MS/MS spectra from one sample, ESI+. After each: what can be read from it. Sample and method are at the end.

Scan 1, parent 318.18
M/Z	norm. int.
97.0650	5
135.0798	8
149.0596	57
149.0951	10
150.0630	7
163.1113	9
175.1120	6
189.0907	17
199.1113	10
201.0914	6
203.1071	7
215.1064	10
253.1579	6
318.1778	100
Low-mass fragments fit 97.0650 C6H9O+. RT = 3.9 min

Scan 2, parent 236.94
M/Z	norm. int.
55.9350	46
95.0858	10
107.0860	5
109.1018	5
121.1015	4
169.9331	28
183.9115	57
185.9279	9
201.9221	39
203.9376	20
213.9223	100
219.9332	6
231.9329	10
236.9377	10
Likely inorganic or metal-containing ion. Estimated probability 0.80. RT = 4.0 min

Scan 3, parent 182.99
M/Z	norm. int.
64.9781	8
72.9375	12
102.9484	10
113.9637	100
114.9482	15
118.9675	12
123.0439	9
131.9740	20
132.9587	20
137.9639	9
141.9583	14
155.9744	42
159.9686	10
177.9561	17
Likely inorganic or metal-containing ion. Estimated probability 0.80. RT = 4.0 min

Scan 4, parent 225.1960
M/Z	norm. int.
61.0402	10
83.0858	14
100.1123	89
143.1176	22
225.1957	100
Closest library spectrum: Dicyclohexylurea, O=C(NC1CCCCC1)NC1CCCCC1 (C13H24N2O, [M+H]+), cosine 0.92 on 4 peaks; too weak to name it. Low-mass fragments fit 143.1176 C7H15N2O+, 100.1123 C6H14N+, 83.0858 C6H11+. RT = 4.0 min

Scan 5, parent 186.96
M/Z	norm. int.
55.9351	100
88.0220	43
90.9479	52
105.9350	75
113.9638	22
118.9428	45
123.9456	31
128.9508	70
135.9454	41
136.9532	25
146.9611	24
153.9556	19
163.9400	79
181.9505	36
Likely inorganic or metal-containing ion. Estimated probability 0.80. RT = 4.0 min

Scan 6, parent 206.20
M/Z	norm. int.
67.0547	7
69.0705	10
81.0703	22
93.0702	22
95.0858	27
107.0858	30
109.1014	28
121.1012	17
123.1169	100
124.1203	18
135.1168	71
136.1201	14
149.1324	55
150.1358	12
Not annotated. RT = 4.0 min

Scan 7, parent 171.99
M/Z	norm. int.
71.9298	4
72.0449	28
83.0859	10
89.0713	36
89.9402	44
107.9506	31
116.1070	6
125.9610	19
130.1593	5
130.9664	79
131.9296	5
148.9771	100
Likely inorganic or metal-containing ion. Estimated probability 0.80. RT = 4.0 min

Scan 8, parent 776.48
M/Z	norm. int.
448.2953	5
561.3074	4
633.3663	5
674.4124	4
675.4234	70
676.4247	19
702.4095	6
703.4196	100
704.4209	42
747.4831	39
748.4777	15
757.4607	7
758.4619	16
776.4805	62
Best ion formula, uncertain: C37H65N7NaO9+. What was isolated is the M+2 isotope of that ion. RT = 4.1 min

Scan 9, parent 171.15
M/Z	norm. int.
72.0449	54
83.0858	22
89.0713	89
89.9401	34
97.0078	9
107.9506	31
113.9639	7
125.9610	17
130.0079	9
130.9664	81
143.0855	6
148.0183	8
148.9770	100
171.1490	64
Low-mass fragments fit 89.0713 C3H9N2O+, 83.0858 C6H11+, 72.0449 C3H6NO+. RT = 4.1 min

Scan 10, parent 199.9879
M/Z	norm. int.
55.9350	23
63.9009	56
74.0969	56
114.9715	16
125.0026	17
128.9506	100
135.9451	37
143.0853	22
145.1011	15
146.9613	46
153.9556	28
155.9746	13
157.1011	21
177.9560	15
Probably not a sample metabolite as such: iron adduct ion, FeC5H8N2O3+. Estimated probability 0.96. RT = 4.1 min

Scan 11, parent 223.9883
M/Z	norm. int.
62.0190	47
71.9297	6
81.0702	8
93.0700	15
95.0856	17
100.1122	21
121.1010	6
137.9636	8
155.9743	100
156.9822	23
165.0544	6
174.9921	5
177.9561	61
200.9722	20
Likely inorganic or metal-containing ion. Estimated probability 0.80. RT = 4.1 min

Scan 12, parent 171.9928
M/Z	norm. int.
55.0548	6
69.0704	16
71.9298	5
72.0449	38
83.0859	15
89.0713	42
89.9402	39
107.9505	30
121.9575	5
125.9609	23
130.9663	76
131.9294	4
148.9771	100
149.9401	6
Likely inorganic or metal-containing ion. Estimated probability 0.80. RT = 4.1 min

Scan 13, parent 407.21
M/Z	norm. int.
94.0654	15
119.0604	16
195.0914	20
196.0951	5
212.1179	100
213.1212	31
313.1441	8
Low-mass fragments fit 119.0604 C7H7N2+, 94.0654 C6H8N+. RT = 4.1 min

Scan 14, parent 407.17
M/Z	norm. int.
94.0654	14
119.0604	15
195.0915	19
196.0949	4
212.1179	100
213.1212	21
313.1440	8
Low-mass fragments fit 119.0604 C7H7N2+, 94.0654 C6H8N+. RT = 4.1 min

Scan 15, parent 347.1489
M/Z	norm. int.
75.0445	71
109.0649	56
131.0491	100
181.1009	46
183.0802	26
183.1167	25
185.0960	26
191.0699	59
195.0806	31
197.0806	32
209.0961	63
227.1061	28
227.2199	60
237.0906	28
Low-mass fragments fit 109.0649 C7H9O+, 75.0445 C3H7O2+. RT = 4.2 min

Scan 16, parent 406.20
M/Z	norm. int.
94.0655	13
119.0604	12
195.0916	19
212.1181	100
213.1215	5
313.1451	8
Low-mass fragments fit 119.0604 C7H7N2+, 94.0655 C6H8N+. RT = 4.2 min

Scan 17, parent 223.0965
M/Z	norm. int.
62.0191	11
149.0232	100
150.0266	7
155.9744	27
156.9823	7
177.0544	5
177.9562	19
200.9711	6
No annotation. RT = 4.2 min

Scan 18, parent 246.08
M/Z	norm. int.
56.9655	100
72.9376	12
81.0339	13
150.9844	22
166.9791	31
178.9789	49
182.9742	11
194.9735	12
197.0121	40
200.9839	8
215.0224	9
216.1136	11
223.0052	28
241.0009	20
Low-mass fragments fit 81.0339 C5H5O+. RT = 4.2 min

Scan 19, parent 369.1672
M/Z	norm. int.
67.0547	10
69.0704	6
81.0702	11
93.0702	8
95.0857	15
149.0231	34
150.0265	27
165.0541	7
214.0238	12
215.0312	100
Low-mass fragments fit 95.0857 C7H11+, 93.0702 C7H9+, 81.0702 C6H9+, 69.0704 C5H9+, 67.0547 C5H7+. RT = 4.2 min

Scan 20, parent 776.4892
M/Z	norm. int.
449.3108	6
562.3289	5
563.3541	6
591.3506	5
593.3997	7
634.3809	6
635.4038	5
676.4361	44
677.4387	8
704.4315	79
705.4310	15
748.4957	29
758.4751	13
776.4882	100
No annotation. RT = 4.2 min

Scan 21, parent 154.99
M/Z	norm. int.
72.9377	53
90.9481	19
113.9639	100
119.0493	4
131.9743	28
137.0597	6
Likely inorganic or metal-containing ion. Estimated probability 0.80. RT = 4.2 min

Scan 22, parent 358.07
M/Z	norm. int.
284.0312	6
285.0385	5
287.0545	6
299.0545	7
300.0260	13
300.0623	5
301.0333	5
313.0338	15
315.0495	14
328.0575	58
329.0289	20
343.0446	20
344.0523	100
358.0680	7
Probably not a sample metabolite as such: iron adduct ion, FeC14H22O7+. Estimated probability 0.90. RT = 4.2 min

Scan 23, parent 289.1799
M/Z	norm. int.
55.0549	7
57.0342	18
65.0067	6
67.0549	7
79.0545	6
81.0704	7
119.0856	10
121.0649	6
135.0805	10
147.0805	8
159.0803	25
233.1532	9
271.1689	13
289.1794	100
Low-mass fragments fit 135.0805 C9H11O+, 119.0856 C9H11+, 81.0704 C6H9+, 67.0549 C5H7+, 55.0549 C4H7+. RT = 4.3 min

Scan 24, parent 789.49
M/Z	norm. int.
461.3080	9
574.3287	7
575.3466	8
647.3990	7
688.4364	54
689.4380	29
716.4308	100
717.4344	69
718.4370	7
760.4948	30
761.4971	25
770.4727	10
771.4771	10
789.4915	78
[M+Na]+ of C38H67N7O9; a weak lead is Comptonellin D, C=CC(C)CC1NC(=O)C(CC(C)CO)N(C)C(=O)C(C)N(C)C(=O)C(C(C)CC)NC(=O)C(C(O)C(C)C)NC(=O)C(C)N(C)C(=O)C(C)N(C)C1=O or something close to it. What was isolated is the M+1 isotope of that ion. Estimated probability 0.52. RT = 4.3 min

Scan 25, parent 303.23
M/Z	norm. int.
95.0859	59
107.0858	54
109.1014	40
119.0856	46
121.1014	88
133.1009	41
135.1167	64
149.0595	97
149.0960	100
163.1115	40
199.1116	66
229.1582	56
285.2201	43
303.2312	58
Low-mass fragments fit 149.0960 C10H13O+, 135.1167 C10H15+, 121.1014 C9H13+, 107.0858 C8H11+, 95.0859 C7H11+. RT = 4.4 min

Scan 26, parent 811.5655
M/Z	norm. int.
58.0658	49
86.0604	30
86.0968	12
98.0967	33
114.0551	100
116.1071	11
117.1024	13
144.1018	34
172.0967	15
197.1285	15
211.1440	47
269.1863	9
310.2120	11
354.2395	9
Low-mass fragments fit 144.1018 C7H14NO2+, 114.0551 C5H8NO2+, 98.0967 C6H12N+, 86.0604 C4H8NO+, 58.0658 C3H8N+. RT = 4.4 min

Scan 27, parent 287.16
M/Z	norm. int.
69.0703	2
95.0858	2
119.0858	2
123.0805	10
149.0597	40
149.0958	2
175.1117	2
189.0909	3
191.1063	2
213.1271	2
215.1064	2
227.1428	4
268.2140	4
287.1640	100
Low-mass fragments fit 123.0805 C8H11O+, 95.0858 C7H11+. RT = 4.4 min

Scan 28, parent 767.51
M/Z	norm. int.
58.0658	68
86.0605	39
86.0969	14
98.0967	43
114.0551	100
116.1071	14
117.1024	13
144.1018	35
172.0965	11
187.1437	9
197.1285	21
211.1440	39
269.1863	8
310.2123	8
[M+H]+ of C38H67N7O9; a weak lead is Comptonellin D, C=CC(C)CC1NC(=O)C(CC(C)CO)N(C)C(=O)C(C)N(C)C(=O)C(C(C)CC)NC(=O)C(C(O)C(C)C)NC(=O)C(C)N(C)C(=O)C(C)N(C)C1=O or something close to it. What was isolated is the M+1 isotope of that ion. Estimated probability 0.65. RT = 4.4 min

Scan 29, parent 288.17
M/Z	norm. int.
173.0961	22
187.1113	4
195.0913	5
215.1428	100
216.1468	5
Unassigned. RT = 4.4 min

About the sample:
Organism: Euphorbiaceae
Acquired on: Q-Exactive Plus
Preparation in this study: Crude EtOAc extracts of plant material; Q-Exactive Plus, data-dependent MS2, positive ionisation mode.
Setting: New Caledonia
Extract: ethyl acetate
Method: Q-Exactive Plus, ddMS2, positive mode
Material: plant crude extract
Study: New Caledonian Euphorbiaceae part1
Accession: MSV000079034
